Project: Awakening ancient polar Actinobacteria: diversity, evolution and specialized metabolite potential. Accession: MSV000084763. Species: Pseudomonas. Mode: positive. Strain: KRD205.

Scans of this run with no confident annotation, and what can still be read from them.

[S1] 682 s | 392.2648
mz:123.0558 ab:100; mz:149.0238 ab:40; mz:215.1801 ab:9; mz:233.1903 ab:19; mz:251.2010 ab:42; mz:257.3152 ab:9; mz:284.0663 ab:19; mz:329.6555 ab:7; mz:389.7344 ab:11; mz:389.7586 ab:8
Fragments with one fitting formula: 123.0558 C6H7N2O+.

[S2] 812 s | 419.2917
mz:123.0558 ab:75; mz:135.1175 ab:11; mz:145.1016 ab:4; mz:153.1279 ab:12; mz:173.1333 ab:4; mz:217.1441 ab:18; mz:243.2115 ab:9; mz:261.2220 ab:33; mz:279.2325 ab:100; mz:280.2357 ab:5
Ion formula probably C24H39N2O4+. Estimated probability 0.65.
Peak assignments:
  123.0558: C6H7N2O+
  135.1175: C10H15+
  145.1016: C11H13+
  153.1279: C10H17O+
  173.1333: C13H17+
  217.1441: C11H21O4+
  243.2115: C18H27+
  261.2220: C18H29O+
  279.2325: C18H31O2+

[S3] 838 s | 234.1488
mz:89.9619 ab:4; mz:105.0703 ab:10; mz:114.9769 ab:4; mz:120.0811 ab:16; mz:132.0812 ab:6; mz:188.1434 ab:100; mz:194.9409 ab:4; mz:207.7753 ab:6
Ion formula probably C14H20NO2+. Estimated probability 0.86.
Peak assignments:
  105.0703: C8H9+
  120.0811: C8H10N+
  132.0812: C9H10N+
  188.1434: C13H18N+ loss of CH2O2

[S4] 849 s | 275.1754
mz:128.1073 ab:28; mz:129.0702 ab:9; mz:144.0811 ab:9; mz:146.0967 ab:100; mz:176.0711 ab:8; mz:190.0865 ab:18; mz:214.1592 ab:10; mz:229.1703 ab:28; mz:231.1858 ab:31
Losses from the precursor: CO2 to 231.1858, CH2O2 to 229.1703. Tentative formulas, best first: C16H23N2O2+ (98% of fragment height). The first would be C16H22N2O2 as [M+H]+. If C16H23N2O2+: peaks explained: 231.1858 C15H23N2+, 229.1703 C15H21N2+, 214.1592 C15H20N+, 190.0865 C11H12NO2+, 176.0711 C10H10NO2+, 146.0967 C10H12N+, 144.0811 C10H10N+, 129.0702 C10H9+, 128.1073 C7H14NO+.

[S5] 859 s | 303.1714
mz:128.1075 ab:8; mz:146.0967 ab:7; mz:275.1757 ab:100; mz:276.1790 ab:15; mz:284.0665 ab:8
Losses from the precursor: CO to 275.1757. Fragments with one fitting formula: 146.0967 C10H12N+, 128.1075 C7H14NO+. Tentative formulas, best first: C17H23N2O3+ (38% of fragment height).

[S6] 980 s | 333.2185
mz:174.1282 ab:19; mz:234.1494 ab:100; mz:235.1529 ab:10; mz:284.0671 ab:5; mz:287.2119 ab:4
Ion formula probably C19H29N2O3+. The call may need more than this one scan. Estimated probability 0.53.
Peak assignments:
  174.1282: C12H16N+
  234.1494: C14H20NO2+ loss of C5H9NO
  287.2119: C18H27N2O+ loss of CH2O2

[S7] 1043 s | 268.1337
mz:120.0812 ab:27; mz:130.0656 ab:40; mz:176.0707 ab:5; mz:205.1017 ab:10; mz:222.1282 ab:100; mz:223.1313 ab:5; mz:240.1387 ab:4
Likely formula C17H17NO2 ([M+H]+, ion C17H18NO2+). Estimated probability 0.75.
Peak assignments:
  120.0812: C8H10N+
  130.0656: C9H8N+
  176.0707: C10H10NO2+ loss of C7H8
  205.1017: C16H13+ loss of CH5NO2
  222.1282: C16H16N+ loss of CH2O2
  240.1387: C16H18NO+ loss of CO
Chance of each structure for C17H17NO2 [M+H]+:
  2-(1,3-dihydroisoindol-2-yl)-3-phenylpropanoic acid, O=C(O)C(Cc1ccccc1)N1Cc2ccccc2C1, p=0.17
  1-benzyl-1,2,3,4-tetrahydroisoquinoline-3-carboxylic acid, O=C(O)C1Cc2ccccc2C(Cc2ccccc2)N1, p=0.06
  O=C(O)C(Cc1ccccc1)NC=Cc1ccccc1 (in silico), p=0.03
  none of these, p=0.74

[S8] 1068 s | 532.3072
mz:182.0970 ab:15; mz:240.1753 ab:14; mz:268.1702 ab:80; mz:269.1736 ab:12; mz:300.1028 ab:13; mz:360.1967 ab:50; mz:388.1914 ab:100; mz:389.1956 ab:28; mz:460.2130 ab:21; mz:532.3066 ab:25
Ion formula probably C33H42NO5+. Estimated probability 0.65.
Peak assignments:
  182.0970: C13H12N+
  240.1753: C17H22N+
  268.1702: C18H22NO+
  300.1028: C20H14NO2+
  360.1967: C24H26NO2+
  388.1914: C25H26NO3+
  460.2130: C28H30NO5+ loss of C5H12
  532.3066: C33H42NO5+ (precursor)

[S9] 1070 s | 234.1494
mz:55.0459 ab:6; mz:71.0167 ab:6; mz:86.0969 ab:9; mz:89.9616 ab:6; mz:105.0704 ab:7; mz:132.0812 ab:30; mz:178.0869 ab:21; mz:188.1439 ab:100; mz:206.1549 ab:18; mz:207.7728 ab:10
Ion formula probably C14H20NO2+. The call may need more than this one scan. Estimated probability 0.63.
Peak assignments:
  86.0969: C5H12N+
  105.0704: C8H9+
  132.0812: C9H10N+
  178.0869: C10H12NO2+ loss of C4H8
  188.1439: C13H18N+ loss of CH2O2
  206.1549: C13H20NO+ loss of CO

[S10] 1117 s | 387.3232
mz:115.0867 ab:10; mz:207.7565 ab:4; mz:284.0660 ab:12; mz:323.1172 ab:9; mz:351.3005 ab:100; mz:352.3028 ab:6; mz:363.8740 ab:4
Likely formula C21H42N2O4 ([M+H]+, ion C21H43N2O4+). Estimated probability 0.75.
Peak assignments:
  115.0867: C5H11N2O+
  351.3005: C21H39N2O2+ loss of 2 H2O

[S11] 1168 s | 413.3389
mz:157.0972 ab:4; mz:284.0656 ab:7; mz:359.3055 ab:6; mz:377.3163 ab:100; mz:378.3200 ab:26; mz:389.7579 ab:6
Ion formula probably C23H45N2O4+. Estimated probability 0.67.
Peak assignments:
  157.0972: C7H13N2O2+
  359.3055: C23H39N2O+ loss of 3 H2O
  377.3163: C23H41N2O2+ loss of 2 H2O

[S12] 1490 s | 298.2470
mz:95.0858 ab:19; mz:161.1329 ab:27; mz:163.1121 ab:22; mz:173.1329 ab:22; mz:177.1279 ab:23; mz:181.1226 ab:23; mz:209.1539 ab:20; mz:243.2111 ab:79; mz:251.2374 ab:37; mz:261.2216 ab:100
Ion formula probably C18H33O3+. The selected precursor is its M+1 isotope peak. Estimated probability 0.87.

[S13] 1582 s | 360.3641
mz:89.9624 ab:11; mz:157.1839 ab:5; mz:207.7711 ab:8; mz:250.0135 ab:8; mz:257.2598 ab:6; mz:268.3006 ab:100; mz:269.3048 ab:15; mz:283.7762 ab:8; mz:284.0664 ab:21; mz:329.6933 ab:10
[M]+ of C25H46N; a weak lead is Cetalkonium, CCCCCCCCCCCCCCCC[N+](C)(C)Cc1ccccc1 or something close to it. Likely class: Benzene and substituted derivatives. Estimated probability 0.61.
Peak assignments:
  268.3006: C18H38N+ loss of C7H8
Chance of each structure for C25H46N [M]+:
  Cetalkonium, CCCCCCCCCCCCCCCC[N+](C)(C)Cc1ccccc1, p=0.61
  benzyl(trihexyl)azanium, CCCCCC[N+](CCCCCC)(CCCCCC)Cc1ccccc1, p=0.03
  none of these, p=0.36

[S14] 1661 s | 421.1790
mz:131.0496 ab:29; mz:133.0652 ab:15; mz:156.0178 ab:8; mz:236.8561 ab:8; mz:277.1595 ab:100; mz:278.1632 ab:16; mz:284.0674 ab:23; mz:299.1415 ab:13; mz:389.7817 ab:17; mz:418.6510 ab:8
Tentative formulas, best first: C22H30O6P+ (43% of fragment height).

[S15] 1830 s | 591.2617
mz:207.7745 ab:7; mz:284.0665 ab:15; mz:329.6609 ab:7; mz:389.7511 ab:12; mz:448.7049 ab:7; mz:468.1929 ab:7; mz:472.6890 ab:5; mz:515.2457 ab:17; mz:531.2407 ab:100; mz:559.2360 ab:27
Ion formula probably C35H35N4O5+. Estimated probability 0.60.
Peak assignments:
  284.0665: C14H10N3O4+
  468.1929: C28H26N3O4+
  515.2457: C33H31N4O2+ loss of C2H4O3
  531.2407: C33H31N4O3+ loss of C2H4O2
  559.2360: C34H31N4O4+ loss of CH4O

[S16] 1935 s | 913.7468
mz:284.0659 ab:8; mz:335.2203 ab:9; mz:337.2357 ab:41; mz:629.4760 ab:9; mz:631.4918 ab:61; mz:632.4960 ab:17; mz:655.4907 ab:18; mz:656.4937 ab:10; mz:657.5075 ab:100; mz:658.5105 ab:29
Ion formula probably C55H102NaO8+.
Peak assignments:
  335.2203: C18H32NaO4+
  337.2357: C18H34NaO4+
  629.4760: C37H66NaO6+
  631.4918: C37H68NaO6+
  655.4907: C39H68NaO6+
  657.5075: C39H70NaO6+

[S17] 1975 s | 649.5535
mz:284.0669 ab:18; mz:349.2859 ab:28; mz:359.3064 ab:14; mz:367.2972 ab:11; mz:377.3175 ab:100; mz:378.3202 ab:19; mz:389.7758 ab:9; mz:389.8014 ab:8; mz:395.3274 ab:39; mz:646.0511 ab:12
Ion formula probably C39H73N2O5+. Estimated probability 0.75.
Peak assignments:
  349.2859: C21H37N2O2+
  359.3064: C23H39N2O+
  367.2972: C21H39N2O3+
  377.3175: C23H41N2O2+
  395.3274: C23H43N2O3+

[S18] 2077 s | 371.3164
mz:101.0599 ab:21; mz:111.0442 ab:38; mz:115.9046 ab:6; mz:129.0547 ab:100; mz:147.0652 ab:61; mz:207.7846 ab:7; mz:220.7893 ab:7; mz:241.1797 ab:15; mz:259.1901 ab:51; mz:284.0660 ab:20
Tentatively Di(2-ethylhexyl) adipate, CCCCC(CC)COC(=O)CCCCC(=O)OCC(CC)CCCC (C22H42O4, [M+H]+). Likely class: Fatty Acyls. Estimated probability 0.55.
Peak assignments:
  101.0599: C5H9O2+
  111.0442: C6H7O2+
  129.0547: C6H9O3+
  147.0652: C6H11O4+
  241.1797: C14H25O3+
  259.1901: C14H27O4+
Chance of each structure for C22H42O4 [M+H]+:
  Di(2-ethylhexyl) adipate, CCCCC(CC)COC(=O)CCCCC(=O)OCC(CC)CCCC, p=0.55
  Dioctyl adipate, CCCCCCCCOC(=O)CCCCC(=O)OCCCCCCCC, p=0.12
  bis(6-methylheptyl) hexanedioate, CC(C)CCCCCOC(=O)CCCCC(=O)OCCCCCC(C)C, p=0.04
  none of these, p=0.29

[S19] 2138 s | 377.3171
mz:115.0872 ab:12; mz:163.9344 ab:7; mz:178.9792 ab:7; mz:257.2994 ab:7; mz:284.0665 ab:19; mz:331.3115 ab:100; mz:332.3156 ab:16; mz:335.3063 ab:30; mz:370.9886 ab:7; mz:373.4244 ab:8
Ion formula probably C23H41N2O2+. Estimated probability 0.86.
Peak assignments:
  115.0872: C5H11N2O+
  331.3115: C22H39N2+ loss of CH2O2
  335.3063: C21H39N2O+ loss of C2H2O

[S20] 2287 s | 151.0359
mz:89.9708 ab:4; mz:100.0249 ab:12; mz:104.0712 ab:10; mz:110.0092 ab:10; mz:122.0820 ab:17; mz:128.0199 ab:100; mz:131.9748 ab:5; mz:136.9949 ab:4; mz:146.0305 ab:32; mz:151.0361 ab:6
Not annotated.

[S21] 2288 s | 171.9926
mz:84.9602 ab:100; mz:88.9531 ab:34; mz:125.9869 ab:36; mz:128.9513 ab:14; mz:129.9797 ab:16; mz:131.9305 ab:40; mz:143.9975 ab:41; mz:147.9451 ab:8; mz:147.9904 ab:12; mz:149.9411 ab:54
Likely inorganic or metal-containing ion. Estimated probability 0.80.

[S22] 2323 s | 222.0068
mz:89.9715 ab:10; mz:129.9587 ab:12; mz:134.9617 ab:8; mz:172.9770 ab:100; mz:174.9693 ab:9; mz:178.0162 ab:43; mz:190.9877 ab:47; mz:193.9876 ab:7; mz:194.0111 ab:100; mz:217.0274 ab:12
Likely inorganic or metal-containing ion. Estimated probability 0.80.

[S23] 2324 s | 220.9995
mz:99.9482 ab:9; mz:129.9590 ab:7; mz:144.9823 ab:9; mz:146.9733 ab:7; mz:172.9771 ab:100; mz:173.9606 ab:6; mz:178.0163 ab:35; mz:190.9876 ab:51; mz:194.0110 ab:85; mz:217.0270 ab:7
Likely inorganic or metal-containing ion. Estimated probability 0.80.

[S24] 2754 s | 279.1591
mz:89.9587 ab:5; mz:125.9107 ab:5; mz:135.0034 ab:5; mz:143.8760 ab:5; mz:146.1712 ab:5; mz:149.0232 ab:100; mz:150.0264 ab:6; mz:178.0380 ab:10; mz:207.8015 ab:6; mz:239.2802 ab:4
Likely formula C16H22O4 ([M+H]+, ion C16H23O4+). Likely class: Benzene and substituted derivatives. A better scan would help confirm this. Estimated probability 0.79.
Peak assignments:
  149.0232: C8H5O3+
Chance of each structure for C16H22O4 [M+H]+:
  Dibutyl phthalate, CCCCOC(=O)c1ccccc1C(=O)OCCCC, p=0.35
  Diisobutyl phthalate, CC(C)COC(=O)c1ccccc1C(=O)OCC(C)C, p=0.07
  none of these, p=0.58
